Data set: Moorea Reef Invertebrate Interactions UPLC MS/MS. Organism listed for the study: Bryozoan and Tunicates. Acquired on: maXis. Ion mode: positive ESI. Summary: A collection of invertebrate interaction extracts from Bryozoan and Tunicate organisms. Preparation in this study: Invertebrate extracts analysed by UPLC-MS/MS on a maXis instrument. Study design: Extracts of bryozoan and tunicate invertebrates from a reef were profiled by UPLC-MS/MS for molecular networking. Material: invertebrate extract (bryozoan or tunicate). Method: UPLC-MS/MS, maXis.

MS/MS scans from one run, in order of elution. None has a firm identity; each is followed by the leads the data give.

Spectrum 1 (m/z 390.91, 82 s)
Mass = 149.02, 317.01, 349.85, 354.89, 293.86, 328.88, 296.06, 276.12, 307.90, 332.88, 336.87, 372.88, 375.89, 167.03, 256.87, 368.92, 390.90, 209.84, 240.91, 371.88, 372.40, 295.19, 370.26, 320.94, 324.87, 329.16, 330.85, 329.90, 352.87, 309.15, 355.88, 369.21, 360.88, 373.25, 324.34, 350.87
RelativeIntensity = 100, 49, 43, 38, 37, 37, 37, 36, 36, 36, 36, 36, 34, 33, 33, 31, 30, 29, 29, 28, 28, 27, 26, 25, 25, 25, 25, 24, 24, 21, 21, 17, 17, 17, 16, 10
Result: Reads as inorganic or metal-containing ion.

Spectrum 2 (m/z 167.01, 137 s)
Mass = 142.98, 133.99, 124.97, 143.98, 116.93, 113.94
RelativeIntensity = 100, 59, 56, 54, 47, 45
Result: Reads as inorganic or metal-containing ion.

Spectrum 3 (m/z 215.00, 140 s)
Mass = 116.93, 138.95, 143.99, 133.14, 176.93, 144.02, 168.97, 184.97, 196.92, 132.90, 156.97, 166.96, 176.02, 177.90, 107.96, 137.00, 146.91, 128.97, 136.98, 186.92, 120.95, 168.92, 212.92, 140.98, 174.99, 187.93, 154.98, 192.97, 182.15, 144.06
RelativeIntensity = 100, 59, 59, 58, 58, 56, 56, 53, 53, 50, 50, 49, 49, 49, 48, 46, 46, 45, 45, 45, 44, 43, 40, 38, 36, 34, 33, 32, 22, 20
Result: Reads as inorganic or metal-containing ion.

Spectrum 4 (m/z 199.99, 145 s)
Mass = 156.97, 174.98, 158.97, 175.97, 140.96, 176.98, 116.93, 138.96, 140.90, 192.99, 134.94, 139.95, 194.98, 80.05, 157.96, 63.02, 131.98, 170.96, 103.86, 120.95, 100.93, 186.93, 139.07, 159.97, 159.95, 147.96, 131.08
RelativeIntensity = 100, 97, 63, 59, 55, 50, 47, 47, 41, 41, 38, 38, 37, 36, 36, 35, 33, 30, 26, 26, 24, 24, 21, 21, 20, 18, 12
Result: Reads as inorganic or metal-containing ion.

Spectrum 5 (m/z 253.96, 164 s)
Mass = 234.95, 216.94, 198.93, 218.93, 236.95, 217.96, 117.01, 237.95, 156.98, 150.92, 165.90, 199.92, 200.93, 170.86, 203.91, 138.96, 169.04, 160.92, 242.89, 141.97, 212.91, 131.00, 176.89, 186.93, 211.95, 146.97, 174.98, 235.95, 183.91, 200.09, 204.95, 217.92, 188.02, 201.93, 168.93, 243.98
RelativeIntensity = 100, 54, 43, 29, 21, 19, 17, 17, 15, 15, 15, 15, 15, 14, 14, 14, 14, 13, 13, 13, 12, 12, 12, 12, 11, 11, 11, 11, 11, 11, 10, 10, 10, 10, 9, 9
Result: Reads as inorganic or metal-containing ion.

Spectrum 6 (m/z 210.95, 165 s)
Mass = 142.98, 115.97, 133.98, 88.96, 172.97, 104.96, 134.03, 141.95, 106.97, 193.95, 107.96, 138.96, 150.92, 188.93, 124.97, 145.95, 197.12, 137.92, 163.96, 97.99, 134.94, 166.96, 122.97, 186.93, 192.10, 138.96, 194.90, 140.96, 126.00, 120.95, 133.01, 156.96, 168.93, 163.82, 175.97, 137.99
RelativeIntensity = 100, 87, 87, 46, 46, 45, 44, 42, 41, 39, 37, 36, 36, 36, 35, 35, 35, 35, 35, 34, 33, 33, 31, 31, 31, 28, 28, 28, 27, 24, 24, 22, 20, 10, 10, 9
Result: Reads as inorganic or metal-containing ion.

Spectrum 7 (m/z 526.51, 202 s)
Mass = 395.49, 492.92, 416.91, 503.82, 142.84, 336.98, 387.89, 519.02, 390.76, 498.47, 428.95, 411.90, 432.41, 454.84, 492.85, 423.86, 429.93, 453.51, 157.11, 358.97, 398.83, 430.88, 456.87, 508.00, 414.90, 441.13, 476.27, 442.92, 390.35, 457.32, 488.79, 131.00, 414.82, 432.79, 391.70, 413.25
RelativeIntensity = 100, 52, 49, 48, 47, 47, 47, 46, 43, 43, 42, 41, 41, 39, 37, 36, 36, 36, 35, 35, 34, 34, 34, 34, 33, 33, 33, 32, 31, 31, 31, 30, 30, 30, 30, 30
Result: Reads as inorganic or metal-containing ion.

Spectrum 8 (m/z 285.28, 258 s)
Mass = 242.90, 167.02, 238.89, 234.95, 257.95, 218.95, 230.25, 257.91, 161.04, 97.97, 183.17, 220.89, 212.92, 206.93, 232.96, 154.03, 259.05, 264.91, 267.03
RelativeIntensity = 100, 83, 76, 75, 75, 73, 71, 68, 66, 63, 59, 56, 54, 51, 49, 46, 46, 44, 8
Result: Tentative composition C18H37O2+. This ion alone may not settle the call.

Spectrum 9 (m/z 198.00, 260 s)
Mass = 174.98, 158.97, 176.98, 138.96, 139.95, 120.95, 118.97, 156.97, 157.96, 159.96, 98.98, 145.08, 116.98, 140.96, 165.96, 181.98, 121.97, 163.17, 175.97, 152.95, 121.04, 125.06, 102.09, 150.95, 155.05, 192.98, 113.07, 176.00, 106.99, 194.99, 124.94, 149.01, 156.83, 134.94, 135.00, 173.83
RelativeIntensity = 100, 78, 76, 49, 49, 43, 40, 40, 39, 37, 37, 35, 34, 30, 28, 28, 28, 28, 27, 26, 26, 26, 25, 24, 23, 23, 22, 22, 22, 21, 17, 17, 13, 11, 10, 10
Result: Reads as inorganic or metal-containing ion.

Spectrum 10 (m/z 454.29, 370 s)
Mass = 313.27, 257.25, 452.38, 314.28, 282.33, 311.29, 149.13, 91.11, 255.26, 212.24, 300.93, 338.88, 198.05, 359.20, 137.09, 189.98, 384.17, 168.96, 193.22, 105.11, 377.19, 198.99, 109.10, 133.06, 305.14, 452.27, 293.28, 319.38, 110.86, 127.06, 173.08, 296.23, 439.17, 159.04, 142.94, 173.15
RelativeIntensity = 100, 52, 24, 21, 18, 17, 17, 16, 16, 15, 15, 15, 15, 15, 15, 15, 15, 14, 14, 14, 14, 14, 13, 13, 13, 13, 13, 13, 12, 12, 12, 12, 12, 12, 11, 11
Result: A weak lead: LPE 16:0, C21H44NO7P, [M+H]+.

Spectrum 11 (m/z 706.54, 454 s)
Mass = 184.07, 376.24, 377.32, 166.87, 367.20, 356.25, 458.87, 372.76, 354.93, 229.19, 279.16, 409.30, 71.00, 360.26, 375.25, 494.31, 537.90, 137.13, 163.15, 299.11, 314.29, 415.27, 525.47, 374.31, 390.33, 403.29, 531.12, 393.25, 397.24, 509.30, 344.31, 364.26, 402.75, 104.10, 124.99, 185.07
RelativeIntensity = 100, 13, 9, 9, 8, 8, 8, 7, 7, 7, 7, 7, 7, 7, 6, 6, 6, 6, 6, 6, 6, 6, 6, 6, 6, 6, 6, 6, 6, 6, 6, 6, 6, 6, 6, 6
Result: Likely the lipid PC 30:0 (C38H76NO8P, [M+H]+).

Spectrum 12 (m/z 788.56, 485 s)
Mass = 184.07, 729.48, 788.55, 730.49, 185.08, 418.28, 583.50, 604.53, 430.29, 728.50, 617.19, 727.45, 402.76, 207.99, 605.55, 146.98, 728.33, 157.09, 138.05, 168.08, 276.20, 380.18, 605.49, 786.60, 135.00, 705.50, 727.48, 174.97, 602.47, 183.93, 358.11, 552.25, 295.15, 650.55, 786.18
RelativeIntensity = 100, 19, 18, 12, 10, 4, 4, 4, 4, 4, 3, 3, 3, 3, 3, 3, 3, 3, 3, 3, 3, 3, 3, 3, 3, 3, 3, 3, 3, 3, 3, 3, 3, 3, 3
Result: Tentative composition C44H80NNaO7P+. Class: Glycerophospholipids.

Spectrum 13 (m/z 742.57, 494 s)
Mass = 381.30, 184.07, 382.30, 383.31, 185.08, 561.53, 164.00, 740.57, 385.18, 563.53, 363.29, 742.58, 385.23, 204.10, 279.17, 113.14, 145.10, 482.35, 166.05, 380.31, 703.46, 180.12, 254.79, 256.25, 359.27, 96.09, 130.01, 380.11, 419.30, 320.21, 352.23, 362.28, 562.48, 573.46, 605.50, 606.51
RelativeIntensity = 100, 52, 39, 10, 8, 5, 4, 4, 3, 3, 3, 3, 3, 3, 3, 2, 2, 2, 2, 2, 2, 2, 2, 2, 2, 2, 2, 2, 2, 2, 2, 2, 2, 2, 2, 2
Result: C42H81NO7P+; most likely C42H80NO7P as [M+H]+. No structure assigned.

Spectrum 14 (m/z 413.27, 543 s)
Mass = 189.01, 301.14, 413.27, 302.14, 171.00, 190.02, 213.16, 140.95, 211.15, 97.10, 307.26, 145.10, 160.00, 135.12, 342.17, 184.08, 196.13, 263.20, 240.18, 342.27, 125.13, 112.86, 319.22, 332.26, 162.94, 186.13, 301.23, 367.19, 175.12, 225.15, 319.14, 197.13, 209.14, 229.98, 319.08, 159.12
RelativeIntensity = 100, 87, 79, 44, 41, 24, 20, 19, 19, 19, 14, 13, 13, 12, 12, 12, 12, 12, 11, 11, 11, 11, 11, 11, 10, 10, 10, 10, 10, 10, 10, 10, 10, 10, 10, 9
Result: Tentative composition C24H38NaO4+.

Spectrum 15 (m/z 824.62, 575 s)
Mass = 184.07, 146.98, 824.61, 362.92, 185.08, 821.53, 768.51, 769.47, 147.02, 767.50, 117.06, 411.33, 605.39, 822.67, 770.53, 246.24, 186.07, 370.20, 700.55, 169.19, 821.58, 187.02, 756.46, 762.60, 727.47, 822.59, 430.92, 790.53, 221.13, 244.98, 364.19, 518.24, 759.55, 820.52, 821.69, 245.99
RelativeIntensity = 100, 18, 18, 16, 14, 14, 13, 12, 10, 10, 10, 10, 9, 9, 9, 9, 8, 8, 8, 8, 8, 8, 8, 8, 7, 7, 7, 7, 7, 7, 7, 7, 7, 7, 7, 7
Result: Tentative composition C47H87NO8P+.

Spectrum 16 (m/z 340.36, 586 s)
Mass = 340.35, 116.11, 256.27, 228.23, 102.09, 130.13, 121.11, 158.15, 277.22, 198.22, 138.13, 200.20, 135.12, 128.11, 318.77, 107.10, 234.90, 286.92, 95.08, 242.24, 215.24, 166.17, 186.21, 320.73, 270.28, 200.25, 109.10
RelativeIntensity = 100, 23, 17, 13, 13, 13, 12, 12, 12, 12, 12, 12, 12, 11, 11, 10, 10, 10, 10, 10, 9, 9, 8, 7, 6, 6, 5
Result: Tentative composition C22H46NO+.
